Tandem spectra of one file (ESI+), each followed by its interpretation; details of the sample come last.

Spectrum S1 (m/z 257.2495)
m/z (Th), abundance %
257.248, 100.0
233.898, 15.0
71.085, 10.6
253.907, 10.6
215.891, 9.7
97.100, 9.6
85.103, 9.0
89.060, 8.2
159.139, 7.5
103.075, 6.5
Ion formula probably C16H33O2+. This scan alone may not settle the call. tR 985 s.

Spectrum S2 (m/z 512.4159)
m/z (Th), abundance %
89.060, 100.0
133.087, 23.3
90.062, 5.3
Tentatively Dodecylheptaglycol, CCCCCCCCCCCCOCCOCCOCCOCCOCCOCCOCCO or a related isomer (C26H54O8, [M+NH4]+). Likely class: Organooxygen compounds. Confidence 0.52. tR 823 s.
Peak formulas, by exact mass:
  89.060 C4H9O2+
  133.087 C6H13O3+
Ranked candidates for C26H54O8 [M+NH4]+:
  Dodecylheptaglycol, CCCCCCCCCCCCOCCOCCOCCOCCOCCOCCOCCO 52%
  none of these 48%

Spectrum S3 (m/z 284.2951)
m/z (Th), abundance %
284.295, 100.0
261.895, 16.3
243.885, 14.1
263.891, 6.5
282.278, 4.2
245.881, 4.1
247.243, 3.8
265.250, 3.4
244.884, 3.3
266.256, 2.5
Ion formula probably C18H38NO+. tR 994 s.

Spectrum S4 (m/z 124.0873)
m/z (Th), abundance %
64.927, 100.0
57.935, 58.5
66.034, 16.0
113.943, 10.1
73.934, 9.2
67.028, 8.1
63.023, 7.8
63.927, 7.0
Ion formula probably C6H10N3+. Much of the strong signal is not assigned to this ion. tR 995 s.

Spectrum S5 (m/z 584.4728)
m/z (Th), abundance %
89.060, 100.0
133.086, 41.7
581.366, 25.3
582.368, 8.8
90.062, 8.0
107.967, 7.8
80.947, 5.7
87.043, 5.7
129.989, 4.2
Ion formula probably C30H66NO9+. Confidence 0.57. tR 923 s.
Peak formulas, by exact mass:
  87.043 C4H7O2+
  89.060 C4H9O2+
  133.086 C6H13O3+
Ranked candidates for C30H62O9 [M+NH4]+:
  CCCCCCCCCCCCCCOCCOCCOCCOCCOCCOCCOCCOCCO 38%
  none of these 62%

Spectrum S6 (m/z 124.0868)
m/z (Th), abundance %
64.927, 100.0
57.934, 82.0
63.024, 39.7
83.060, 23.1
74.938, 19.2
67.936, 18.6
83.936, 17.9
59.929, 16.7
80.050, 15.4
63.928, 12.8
Ion formula probably C6H10N3+. Much of the strong signal is not assigned to this ion. tR 963 s.

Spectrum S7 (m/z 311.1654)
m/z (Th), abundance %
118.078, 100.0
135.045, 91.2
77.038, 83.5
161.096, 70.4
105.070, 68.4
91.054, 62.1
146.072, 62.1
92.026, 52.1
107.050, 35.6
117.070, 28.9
Tentatively Avobenzone, COc1ccc(C(=O)CC(=O)c2ccc(C(C)(C)C)cc2)cc1 or a related isomer (C20H22O3, [M+H]+). This scan alone may not settle the call. Confidence 0.61. tR 903 s.
Peak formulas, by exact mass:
  77.038 C6H5+
  91.054 C7H7+
  92.026 C6H4O+•
  105.070 C8H9+
  107.050 C7H7O+
  117.070 C9H9+
  118.078 C9H10+•
  146.072 C10H10O+•
  161.096 C11H13O+
Ranked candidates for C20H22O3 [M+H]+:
  Avobenzone, COc1ccc(C(=O)CC(=O)c2ccc(C(C)(C)C)cc2)cc1 38%
  none of these 62%

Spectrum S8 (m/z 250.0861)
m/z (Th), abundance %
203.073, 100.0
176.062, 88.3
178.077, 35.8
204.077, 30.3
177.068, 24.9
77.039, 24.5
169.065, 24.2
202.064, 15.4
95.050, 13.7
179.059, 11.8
Likely formula C16H11NO2 ([M+H]+, ion C16H12NO2+). This scan alone may not settle the call. Confidence 0.88. tR 919 s.
Peak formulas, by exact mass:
  77.039 C6H5+
  95.050 C6H7O+
  169.065 C12H9O+ (loss of C4H3NO)
  176.062 C14H8+•
  178.077 C14H10+•
  203.073 C15H9N+•
Ranked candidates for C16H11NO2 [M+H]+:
  2-Cyano-3,3-diphenylacrylic acid, N#CC(C(=O)O)=C(c1ccccc1)c1ccccc1 6%
  6-hydroxy-11H-indeno[1,2-c]isoquinolin-5-one, O=c1c2ccccc2c2c(n1O)-c1ccccc1C2 3%
  1-nitroso-3-phenylnaphthalen-2-ol, O=Nc1c(O)c(-c2ccccc2)cc2ccccc12 3%
  none of these 88%

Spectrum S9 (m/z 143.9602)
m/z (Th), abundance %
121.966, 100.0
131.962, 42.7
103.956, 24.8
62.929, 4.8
Likely inorganic or metal-containing ion. Confidence 0.80. tR 1005 s.

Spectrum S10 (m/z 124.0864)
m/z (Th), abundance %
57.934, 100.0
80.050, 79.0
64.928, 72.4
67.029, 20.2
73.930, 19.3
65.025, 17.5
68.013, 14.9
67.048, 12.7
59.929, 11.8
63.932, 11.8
Ion formula probably C6H10N3+. Much of the strong signal is not assigned to this ion. tR 1014 s.

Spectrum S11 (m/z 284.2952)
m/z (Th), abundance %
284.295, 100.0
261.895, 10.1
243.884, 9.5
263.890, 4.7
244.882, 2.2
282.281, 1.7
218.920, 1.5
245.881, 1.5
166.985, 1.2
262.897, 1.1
Ion formula probably C18H38NO+. tR 1011 s.

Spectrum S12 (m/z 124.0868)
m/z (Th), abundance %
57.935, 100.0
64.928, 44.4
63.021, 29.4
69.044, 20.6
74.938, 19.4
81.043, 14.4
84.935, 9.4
Ion formula probably C6H10N3+. Much of the strong signal is not assigned to this ion. tR 968 s.

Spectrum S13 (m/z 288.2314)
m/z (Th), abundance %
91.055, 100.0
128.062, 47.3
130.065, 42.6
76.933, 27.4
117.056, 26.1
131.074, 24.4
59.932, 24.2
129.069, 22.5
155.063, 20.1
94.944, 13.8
Ion formula probably C19H30NO+. Confidence 0.54. tR 980 s.
Peak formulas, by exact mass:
  91.055 C7H7+
  128.062 C10H8+•
  130.065 C9H8N+

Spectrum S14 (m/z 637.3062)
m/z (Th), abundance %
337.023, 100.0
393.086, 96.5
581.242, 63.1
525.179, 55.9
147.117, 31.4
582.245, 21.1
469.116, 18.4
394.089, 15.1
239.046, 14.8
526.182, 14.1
Ion formula probably C33H51O8P2+. Confidence 0.58. tR 934 s.
Peak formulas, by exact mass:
  147.117 C11H15+
  239.046 C11H12O4P+
  337.023 C11H15O8P2+
  393.086 C15H23O8P2+
  469.116 C21H27O8P2+
  525.179 C25H35O8P2+
  581.242 C29H43O8P2+ (loss of C4H8)
Ranked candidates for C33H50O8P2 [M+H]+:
  CC(C)(C)c1ccc(OP2(=O)OCC3(CO2)COP(=O)(Oc2ccc(C(C)(C)C)cc2C(C)(C)C)OC3)c(C(C)(C)C)c1 38%
  none of these 62%

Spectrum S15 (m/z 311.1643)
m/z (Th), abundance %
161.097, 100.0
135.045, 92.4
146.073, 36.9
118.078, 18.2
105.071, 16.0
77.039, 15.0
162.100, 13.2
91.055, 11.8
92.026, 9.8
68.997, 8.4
Likely Avobenzone, COc1ccc(C(=O)CC(=O)c2ccc(C(C)(C)C)cc2)cc1 or a close isomer (C20H22O3, [M+H]+). Likely class: Linear 1,3-diarylpropanoids. This scan alone may not settle the call. Confidence 0.84. tR 901 s.
Peak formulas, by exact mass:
  68.997 C3HO2+
  77.039 C6H5+
  91.055 C7H7+
  105.071 C8H9+
  118.078 C9H10+•
  135.045 C8H7O2+
  146.073 C10H10O+•
  161.097 C11H13O+
Ranked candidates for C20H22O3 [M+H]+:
  Avobenzone, COc1ccc(C(=O)CC(=O)c2ccc(C(C)(C)C)cc2)cc1 17%
  none of these 83%

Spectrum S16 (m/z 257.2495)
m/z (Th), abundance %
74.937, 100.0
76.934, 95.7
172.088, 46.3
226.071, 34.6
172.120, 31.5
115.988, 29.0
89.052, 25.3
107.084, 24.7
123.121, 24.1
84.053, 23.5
Ion formula probably C16H33O2+. This scan alone may not settle the call. Much of the strong signal is not assigned to this ion. tR 986 s.

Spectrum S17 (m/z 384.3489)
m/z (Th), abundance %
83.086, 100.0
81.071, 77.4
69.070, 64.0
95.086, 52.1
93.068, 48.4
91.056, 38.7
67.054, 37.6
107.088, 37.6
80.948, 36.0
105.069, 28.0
Ion formula probably C23H46NO3+. Much of the strong signal is not assigned to this ion. tR 977 s.

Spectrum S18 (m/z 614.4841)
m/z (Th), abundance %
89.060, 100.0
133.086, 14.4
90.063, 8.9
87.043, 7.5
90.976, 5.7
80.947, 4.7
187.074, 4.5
Ion formula probably C31H68NO10+. Confidence 0.57. tR 869 s.
Peak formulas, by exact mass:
  87.043 C4H7O2+
  89.060 C4H9O2+
  133.086 C6H13O3+
Ranked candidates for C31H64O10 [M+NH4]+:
  CCCCCCCCCCCCCOCCOCCOCCOCCOCCOCCOCCOCCOCCO 20%
  none of these 80%

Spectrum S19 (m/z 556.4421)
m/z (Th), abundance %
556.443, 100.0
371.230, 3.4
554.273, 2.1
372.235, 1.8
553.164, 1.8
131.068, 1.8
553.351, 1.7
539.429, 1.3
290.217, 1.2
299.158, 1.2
Ion formula probably C28H62NO9+. tR 820 s.

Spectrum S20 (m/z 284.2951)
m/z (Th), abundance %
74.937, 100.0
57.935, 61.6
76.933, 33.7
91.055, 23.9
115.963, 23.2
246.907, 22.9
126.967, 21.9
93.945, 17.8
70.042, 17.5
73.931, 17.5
Ion formula probably C18H38NO+. Much of the strong signal is not assigned to this ion. tR 995 s.

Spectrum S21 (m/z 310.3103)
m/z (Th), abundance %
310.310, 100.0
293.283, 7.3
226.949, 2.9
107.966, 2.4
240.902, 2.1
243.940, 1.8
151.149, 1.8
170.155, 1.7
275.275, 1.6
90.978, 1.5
Ion formula probably C20H40NO+. tR 1001 s.

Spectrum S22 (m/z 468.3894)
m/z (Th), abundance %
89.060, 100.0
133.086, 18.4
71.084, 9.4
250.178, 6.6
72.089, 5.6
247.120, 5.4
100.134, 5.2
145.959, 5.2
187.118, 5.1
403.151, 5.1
Ion formula probably C28H51N3NaO+. Much of the strong signal is not assigned to this ion. tR 828 s.

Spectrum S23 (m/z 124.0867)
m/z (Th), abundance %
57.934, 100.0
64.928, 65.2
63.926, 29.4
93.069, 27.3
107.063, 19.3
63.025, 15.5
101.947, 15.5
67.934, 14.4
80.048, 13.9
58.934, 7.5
Ion formula probably C6H10N3+. Much of the strong signal is not assigned to this ion. tR 947 s.

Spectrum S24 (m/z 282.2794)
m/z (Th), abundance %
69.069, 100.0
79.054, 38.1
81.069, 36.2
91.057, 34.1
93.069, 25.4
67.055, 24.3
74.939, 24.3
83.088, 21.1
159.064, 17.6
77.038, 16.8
Ion formula probably C18H36NO+. tR 915 s.

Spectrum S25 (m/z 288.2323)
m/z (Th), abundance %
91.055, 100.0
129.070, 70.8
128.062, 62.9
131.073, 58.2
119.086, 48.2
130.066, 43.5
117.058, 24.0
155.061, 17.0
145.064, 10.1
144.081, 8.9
Ion formula probably C19H30NO+. Confidence 0.75. tR 978 s.
Peak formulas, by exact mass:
  91.055 C7H7+
  119.086 C9H11+
  128.062 C10H8+•
  129.070 C10H9+
  130.066 C9H8N+
  131.073 C9H9N+•
  144.081 C10H10N+

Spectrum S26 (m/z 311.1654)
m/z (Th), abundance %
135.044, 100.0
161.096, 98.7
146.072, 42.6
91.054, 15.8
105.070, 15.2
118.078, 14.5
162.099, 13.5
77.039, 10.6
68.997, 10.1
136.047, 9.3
Likely Avobenzone, COc1ccc(C(=O)CC(=O)c2ccc(C(C)(C)C)cc2)cc1 or a close isomer (C20H22O3, [M+H]+). Likely class: Linear 1,3-diarylpropanoids. This scan alone may not settle the call. Confidence 0.81. tR 903 s.
Peak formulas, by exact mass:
  68.997 C3HO2+
  77.039 C6H5+
  91.054 C7H7+
  105.070 C8H9+
  118.078 C9H10+•
  135.044 C8H7O2+
  146.072 C10H10O+•
  161.096 C11H13O+
Ranked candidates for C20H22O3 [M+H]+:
  Avobenzone, COc1ccc(C(=O)CC(=O)c2ccc(C(C)(C)C)cc2)cc1 15%
  none of these 85%

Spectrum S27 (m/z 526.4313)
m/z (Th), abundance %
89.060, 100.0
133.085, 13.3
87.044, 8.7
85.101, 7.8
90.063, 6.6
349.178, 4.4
Likely formula C27H56O8 ([M+NH4]+, ion C27H60NO8+). This scan alone may not settle the call. Confidence 0.92. tR 876 s.
Peak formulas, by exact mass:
  85.101 C6H13+
  87.044 C4H7O2+
Ranked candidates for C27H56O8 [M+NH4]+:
  CCCCCCCCCCCCCOCCOCCOCCOCCOCCOCCOCCO 17%
  CCCCCCCCCCCC(C)OCCOCCOCCOCCOCCOCCOCCO (in silico) 9%
  none of these 74%

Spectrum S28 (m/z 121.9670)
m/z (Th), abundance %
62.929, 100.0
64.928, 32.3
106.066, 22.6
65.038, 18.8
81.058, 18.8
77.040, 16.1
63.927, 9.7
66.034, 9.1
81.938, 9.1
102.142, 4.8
Likely inorganic or metal-containing ion. Confidence 0.80. tR 989 s.

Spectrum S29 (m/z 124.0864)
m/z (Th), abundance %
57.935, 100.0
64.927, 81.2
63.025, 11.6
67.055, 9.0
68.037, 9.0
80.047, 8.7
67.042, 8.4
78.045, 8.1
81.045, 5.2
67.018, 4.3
Ion formula probably C6H10N3+. Much of the strong signal is not assigned to this ion. tR 1015 s.

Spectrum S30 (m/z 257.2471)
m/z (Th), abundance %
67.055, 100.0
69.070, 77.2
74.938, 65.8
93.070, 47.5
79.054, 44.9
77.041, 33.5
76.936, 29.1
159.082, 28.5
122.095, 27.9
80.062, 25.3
Ion formula probably C16H33O2+. Much of the strong signal is not assigned to this ion. tR 981 s.

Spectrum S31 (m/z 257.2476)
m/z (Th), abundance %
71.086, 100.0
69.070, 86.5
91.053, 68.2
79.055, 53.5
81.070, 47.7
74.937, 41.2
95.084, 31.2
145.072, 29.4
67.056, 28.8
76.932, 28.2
Ion formula probably C16H33O2+. Much of the strong signal is not assigned to this ion. tR 982 s.

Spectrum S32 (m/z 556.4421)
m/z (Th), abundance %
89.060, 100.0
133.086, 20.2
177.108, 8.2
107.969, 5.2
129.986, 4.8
Likely formula C28H58O9 ([M+NH4]+, ion C28H62NO9+). Confidence 0.89. tR 821 s.
Peak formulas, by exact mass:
  89.060 C4H9O2+
  133.086 C6H13O3+
Ranked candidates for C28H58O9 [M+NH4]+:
  Octaethylene glycol monododecyl ether, CCCCCCCCCCCCOCCOCCOCCOCCOCCOCCOCCOCCO 50%
  none of these 50%

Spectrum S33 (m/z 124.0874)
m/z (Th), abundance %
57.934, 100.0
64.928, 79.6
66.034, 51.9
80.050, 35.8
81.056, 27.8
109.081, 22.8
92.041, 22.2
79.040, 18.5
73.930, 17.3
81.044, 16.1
Ion formula probably C6H10N3+. Much of the strong signal is not assigned to this ion. tR 990 s.

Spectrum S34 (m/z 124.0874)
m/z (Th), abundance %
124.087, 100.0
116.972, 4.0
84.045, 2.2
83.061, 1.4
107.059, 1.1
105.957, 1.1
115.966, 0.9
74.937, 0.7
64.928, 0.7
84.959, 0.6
Ion formula probably C6H10N3+. tR 993 s.

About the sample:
MS platform: impact
Run details: method: RP UPLC C18, Bruker impact II qTOF; run type: blank
Data set: qTOF data for P. camemberti grown with E. coli or P. psychrophila
